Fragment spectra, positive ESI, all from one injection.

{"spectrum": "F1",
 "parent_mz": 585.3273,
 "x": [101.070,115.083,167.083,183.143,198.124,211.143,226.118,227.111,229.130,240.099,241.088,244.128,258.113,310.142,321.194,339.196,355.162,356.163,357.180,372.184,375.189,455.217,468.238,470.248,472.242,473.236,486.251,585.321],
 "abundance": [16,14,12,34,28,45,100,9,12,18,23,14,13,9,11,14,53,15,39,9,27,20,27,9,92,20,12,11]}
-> Tentative composition C26H45N6O9+. This scan alone may not settle the call. Observed at 2.3 min.
Peaks:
  585.321 precursor
  486.251 C21H36N5O8+
  470.248 C22H36N3O8+
  468.238 C22H34N3O8+
  357.180 C15H25N4O6+
  355.162 C15H23N4O6+
  339.196 C11H27N6O6+
  258.113 C15H16NO3+
  244.128 C10H18N3O4+
  229.130 C9H17N4O3+
  226.118 C10H16N3O3+
  211.143 C11H19N2O2+
  198.124 C9H16N3O2+
  167.083 C8H11N2O2+
  101.070 C4H9N2O+

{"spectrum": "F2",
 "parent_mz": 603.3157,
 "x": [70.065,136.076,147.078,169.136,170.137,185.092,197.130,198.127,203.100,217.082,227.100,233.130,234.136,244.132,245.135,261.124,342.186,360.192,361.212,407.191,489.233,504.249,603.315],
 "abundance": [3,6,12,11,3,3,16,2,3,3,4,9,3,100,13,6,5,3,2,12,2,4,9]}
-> Likely CC(C)C(N)C(=O)N1CCCC1C(=O)NC(Cc1ccc(O)cc1)C(=O)N1CCCC1C(=O)NC(CCC(N)=O)C(=O)O or a close isomer (C29H42N6O8, [M+H]+). Class: Polypeptides. Observed at 2.1 min.
Peaks:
  603.315 precursor
  342.186 C12H28N3O8+
  197.130 C10H17N2O2+
  147.078 C5H11N2O3+
  136.076 C8H10NO+
Candidates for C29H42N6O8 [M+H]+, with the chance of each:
  CC(C)C(N)C(=O)N1CCCC1C(=O)NC(Cc1ccc(O)cc1)C(=O)N1CCCC1C(=O)NC(CCC(N)=O)C(=O)O: 0.77
  none of these: 0.23

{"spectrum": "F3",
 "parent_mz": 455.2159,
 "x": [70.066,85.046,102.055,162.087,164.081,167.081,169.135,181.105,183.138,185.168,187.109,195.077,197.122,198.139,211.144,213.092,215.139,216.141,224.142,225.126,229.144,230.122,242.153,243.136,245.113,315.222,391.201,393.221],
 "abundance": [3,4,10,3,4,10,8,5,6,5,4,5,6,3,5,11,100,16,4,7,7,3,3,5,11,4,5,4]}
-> Likely formula C20H30N4O8 ([M+H]+, ion C20H31N4O8+). This scan alone may not settle the call. Observed at 2.1 min.
Peaks:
  391.201 C19H27N4O5+
  245.113 C10H17N2O5+
  215.139 C10H19N2O3+
  213.092 C14H13O2+
  211.144 C11H19N2O2+
  195.077 C9H11N2O3+
  183.138 C11H19O2+
  169.135 C9H17N2O+
  167.081 C8H11N2O2+
  102.055 C4H8NO2+
Candidates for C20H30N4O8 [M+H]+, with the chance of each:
  CC(C)C(NC(=O)C1CCCN1C(=O)C(CCC(=O)O)NC(=O)C1CCC(=O)N1)C(=O)O (in silico): 0.13
  none of these: 0.87

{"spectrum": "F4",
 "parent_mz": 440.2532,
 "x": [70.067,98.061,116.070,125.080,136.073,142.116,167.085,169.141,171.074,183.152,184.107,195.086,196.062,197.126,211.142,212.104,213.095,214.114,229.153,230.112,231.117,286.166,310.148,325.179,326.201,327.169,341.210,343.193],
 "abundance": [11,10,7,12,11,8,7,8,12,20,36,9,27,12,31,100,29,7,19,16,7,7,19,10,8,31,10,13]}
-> Likely formula C20H33N5O6 ([M+H]+, ion C20H34N5O6+). This scan alone may not settle the call. Observed at 2.1 min.
Peaks:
  341.210 C17H29N2O5+
  310.148 C13H20N5O4+
  286.166 C14H24NO5+
  229.153 C11H21N2O3+
  212.104 C9H14N3O3+
  197.126 C5H17N4O4+
  184.107 C8H14N3O2+
  167.085 C13H11+
  136.073 C3H10N3O3+
  116.070 C5H10NO2+
  98.061 C5H8NO+
Candidates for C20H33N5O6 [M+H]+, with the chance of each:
  CCC(C)C(N)C(=O)N1CCCC1C(=O)NC(CC(N)=O)C(=O)N1CCCC1C(=O)O (in silico): 0.05
  CC(C)CC(N)C(=O)N1CCCC1C(=O)NC(CC(N)=O)C(=O)N1CCCC1C(=O)O (in silico): 0.05
  none of these: 0.90

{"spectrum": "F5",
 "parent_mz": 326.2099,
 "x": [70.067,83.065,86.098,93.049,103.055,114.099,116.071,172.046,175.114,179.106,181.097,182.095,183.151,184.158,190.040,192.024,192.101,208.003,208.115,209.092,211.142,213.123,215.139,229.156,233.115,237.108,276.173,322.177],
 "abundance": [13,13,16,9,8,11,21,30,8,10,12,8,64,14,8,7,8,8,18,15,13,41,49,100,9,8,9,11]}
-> Tentative composition C16H28N3O4+. This scan alone may not settle the call. Observed at 2.2 min.
Peaks:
  276.173 C15H22N3O2+
  233.115 C14H17O3+
  229.156 C11H21N2O3+
  215.139 C10H19N2O3+
  213.123 C10H17N2O3+
  211.142 C11H19N2O2+
  209.092 C10H13N2O3+
  192.101 C11H14NO2+
  183.151 C10H19N2O+
  182.095 C13H12N+
  181.097 C9H13N2O2+
  179.106 C11H15O2+
  116.071 C5H10NO2+
  103.055 C8H7+
  86.098 C5H12N+
  70.067 C4H8N+
Candidates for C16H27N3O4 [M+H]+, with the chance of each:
  Pro-Ile-Pro, CCC(C)C(NC(=O)C1CCCN1)C(=O)N1CCCC1C(=O)O: 0.09
  Ile-Pro-Pro, CCC(C)C(N)C(=O)N1CCCC1C(=O)N1CCCC1C(=O)O: 0.08
  Pro-Leu-Pro, CC(C)CC(NC(=O)C1CCCN1)C(=O)N1CCCC1C(=O)O: 0.07
  Leu-Pro-Pro, CC(C)CC(N)C(=O)N1CCCC1C(=O)N1CCCC1C(=O)O: 0.05
  none of these: 0.71

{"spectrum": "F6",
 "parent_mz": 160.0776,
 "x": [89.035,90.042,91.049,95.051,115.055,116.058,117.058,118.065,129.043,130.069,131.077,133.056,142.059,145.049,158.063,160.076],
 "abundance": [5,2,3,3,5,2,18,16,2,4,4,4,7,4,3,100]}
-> Tentative composition C10H10NO+. Observed at 2.1 min.

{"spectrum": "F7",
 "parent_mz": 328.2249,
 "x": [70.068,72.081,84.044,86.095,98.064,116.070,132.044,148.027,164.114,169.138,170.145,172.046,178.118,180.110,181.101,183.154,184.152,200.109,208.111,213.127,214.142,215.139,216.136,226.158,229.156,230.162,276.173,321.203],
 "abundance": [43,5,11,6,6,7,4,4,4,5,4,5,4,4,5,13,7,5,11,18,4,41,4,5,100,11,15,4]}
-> Likely formula C16H29N3O4 ([M+H]+, ion C16H30N3O4+). Observed at 2.2 min.
Peaks:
  276.173 C15H22N3O2+
  229.156 C11H21N2O3+
  226.158 C11H20N3O2+
  215.139 C10H19N2O3+
  213.127 C15H17O+
  200.109 C13H14NO+
  181.101 C14H13+
  116.070 C5H10NO2+
  86.095 C5H12N+
  84.044 C4H6NO+
  72.081 C4H10N+
Candidates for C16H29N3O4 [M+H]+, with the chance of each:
  Diprotin B, CC(C)CC(NC(=O)C1CCCN1C(=O)C(N)C(C)C)C(=O)O: 0.14
  CCC(C)C(NC(=O)C1CCCN1C(=O)C(N)C(C)C)C(=O)O: 0.10
  none of these: 0.76

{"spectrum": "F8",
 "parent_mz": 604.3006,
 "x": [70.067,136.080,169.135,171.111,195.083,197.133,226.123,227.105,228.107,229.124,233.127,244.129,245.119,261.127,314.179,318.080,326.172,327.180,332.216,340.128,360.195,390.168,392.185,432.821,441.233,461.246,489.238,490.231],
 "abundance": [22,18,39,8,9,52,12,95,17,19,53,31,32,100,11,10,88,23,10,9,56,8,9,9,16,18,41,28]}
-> Likely formula C29H41N5O9 ([M+H]+, ion C29H42N5O9+). This scan alone may not settle the call. Observed at 2.3 min.
Peaks:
  489.238 C24H33N4O7+
  390.168 C19H24N3O6+
  261.127 C19H17O+
  245.119 C15H17O3+
  244.129 C10H18N3O4+
  229.124 C15H17O2+
  226.123 C15H16NO+
  197.133 C15H17+
  169.135 C9H17N2O+
  70.067 C4H8N+
Candidates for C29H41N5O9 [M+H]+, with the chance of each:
  beta-casochemotide-1, CC(C)C(NC(=O)C1CCCN1C(=O)C(N)Cc1ccc(O)cc1)C(=O)NC(CCC(=O)O)C(=O)N1CCCC1C(=O)O: 0.39
  none of these: 0.61

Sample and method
Species: Pseudomonas aeruginosa
Instrument: microTOF LC
Sample metadata: strain: PA14; extract: ethyl acetate/methanol; genotype: transposon insertion mutant from library
Dataset: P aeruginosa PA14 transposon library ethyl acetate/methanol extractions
